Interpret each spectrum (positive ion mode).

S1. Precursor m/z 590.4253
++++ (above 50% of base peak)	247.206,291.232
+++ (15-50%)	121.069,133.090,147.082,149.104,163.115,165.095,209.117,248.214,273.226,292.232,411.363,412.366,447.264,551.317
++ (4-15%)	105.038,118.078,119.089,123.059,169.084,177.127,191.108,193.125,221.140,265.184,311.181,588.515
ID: Tentative composition C31H60NO9+. Likely class: Phenol ethers. tR 7.1 min.
Peak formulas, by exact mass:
  411.363 = C29H47O+
  311.181 = C24H23+
  291.232 = C19H31O2+
  247.206 = C17H27O+
  209.117 = C12H17O3+
  191.108 = C12H15O2+
  177.127 = C12H17O+

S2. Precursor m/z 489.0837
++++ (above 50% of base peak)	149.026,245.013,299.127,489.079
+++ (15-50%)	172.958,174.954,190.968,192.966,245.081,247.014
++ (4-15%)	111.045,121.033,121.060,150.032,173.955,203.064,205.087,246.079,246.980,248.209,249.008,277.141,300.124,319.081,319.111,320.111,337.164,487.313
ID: Ion C23H24Cl2NaO6+, likely [M+Na]+ of C23H24Cl2O6; structure open. Likely class: Benzene and substituted derivatives. tR 7.1 min.
Peak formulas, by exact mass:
  489.079 = precursor
  205.087 = C12H13O3+
  111.045 = C6H7O2+

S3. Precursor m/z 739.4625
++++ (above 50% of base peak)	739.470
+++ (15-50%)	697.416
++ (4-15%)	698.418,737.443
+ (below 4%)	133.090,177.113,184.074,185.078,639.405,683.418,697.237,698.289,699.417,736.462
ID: Tentative composition C39H73KO8P+. This ion alone may not settle the call. tR 7.2 min.

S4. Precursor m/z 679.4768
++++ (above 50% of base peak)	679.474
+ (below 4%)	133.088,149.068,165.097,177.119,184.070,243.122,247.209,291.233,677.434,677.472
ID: Tentative composition C38H68N2O6P+. A better scan would help confirm this. tR 7.8 min.

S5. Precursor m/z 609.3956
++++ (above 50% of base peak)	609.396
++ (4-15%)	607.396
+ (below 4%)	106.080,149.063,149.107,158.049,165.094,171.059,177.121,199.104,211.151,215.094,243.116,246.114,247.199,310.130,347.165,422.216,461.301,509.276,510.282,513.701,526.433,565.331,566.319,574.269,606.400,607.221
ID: Tentative composition C30H59NO9P+. The selected precursor is its M+1 isotope peak. tR 7.8 min.

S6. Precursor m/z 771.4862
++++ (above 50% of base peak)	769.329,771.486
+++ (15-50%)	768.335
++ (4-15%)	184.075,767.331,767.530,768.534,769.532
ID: Tentative composition C40H72N2O10P+. A better scan would help confirm this. tR 7.9 min.

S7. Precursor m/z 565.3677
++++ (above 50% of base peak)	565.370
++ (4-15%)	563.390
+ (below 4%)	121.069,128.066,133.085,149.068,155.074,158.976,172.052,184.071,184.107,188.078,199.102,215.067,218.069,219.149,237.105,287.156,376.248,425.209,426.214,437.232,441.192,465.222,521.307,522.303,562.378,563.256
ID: Tentative composition C34H54KO4+. This ion alone may not settle the call. tR 7.9 min.

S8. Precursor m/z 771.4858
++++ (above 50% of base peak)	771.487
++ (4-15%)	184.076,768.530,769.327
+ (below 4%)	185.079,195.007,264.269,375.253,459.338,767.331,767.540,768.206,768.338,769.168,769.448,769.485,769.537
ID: Tentative composition C40H72N2O10P+. A better scan would help confirm this. tR 7.9 min.

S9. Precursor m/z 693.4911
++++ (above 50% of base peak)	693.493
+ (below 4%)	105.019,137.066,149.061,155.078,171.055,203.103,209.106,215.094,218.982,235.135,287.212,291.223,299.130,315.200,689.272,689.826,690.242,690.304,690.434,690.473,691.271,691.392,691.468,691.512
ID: Ion formula C38H70NaO9+; adduct and structure open. This ion alone may not settle the call. tR 8.0 min.

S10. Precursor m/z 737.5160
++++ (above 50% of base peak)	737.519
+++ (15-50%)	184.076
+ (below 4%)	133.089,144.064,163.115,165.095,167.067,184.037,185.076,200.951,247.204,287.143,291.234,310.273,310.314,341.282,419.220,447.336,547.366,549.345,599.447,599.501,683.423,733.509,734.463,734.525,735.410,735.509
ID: Tentative composition C41H74N2O7P+. A better scan would help confirm this. tR 8.1 min.
Peak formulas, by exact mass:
  737.519 = precursor
  599.447 = C34H64O6P+
  549.345 = C30H50N2O5P+
  310.273 = C19H36NO2+
  291.234 = C19H31O2+
  247.204 = C17H27O+
  184.076 = C12H10NO+
  144.064 = C6H10NO3+

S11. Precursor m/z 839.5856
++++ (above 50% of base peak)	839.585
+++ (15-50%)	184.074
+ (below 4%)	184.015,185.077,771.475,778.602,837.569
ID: Tentatively the lipid PC 38:6;O (C46H80NO9P, [M+NH4]+). tR 8.1 min.

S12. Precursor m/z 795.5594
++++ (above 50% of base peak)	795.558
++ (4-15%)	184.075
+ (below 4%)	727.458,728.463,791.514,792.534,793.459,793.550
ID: Tentative composition C44H80N2O8P+. tR 8.1 min.
Peak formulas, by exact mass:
  184.075 = C12H10NO+

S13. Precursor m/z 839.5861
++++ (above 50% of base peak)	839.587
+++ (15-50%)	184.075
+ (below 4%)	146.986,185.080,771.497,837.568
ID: Tentatively the lipid PC 38:6;O (C46H80NO9P, [M+NH4]+). tR 8.1 min.
Peak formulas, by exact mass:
  839.587 = precursor
  184.075 = C12H10NO+

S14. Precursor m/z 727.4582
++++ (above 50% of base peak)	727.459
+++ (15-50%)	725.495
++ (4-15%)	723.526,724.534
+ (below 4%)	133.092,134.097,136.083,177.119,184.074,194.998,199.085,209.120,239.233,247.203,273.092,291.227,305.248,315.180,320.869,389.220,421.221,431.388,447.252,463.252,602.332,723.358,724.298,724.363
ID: Tentative composition C38H73KO8P+. This ion alone may not settle the call. tR 8.8 min.

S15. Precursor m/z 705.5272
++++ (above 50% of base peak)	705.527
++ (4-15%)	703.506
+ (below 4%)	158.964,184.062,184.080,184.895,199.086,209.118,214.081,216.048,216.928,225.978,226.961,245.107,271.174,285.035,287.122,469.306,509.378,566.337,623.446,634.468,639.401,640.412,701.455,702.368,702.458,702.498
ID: Ion formula C40H74NaO8+; adduct and structure open. This ion alone may not settle the call. tR 8.8 min.

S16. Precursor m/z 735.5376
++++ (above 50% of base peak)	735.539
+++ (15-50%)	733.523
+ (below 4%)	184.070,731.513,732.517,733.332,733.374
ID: Tentative composition C39H77NO9P+. The selected precursor is its M+1 isotope peak. tR 8.8 min.

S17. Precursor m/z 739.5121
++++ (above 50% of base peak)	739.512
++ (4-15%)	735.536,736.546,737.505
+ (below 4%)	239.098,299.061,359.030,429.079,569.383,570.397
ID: Tentative composition C41H73NO8P+. The selected precursor is its M+1 isotope peak. tR 8.9 min.

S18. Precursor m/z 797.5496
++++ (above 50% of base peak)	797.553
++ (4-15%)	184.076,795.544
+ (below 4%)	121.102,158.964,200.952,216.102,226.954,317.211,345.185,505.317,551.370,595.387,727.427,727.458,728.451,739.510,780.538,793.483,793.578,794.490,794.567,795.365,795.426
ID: Tentative composition C42H80NNaO9P+. The selected precursor is its M+1 isotope peak. tR 9.0 min.

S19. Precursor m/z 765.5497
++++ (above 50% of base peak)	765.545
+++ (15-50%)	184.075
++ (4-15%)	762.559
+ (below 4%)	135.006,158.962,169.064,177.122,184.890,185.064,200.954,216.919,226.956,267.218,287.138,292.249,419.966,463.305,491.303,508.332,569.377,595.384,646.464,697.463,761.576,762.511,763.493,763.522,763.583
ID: Tentatively the lipid SM 38:6;O3 (C43H77N2O7P, [M+H]+). tR 9.0 min.
Peak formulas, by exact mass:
  765.545 = precursor
  595.384 = C32H56N2O6P+
  292.249 = C15H34NO4+
  177.122 = C7H17N2O3+
  169.064 = C12H9O+

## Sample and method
Source given for the study: animalia
Mass spectrometer: maXis
Preparation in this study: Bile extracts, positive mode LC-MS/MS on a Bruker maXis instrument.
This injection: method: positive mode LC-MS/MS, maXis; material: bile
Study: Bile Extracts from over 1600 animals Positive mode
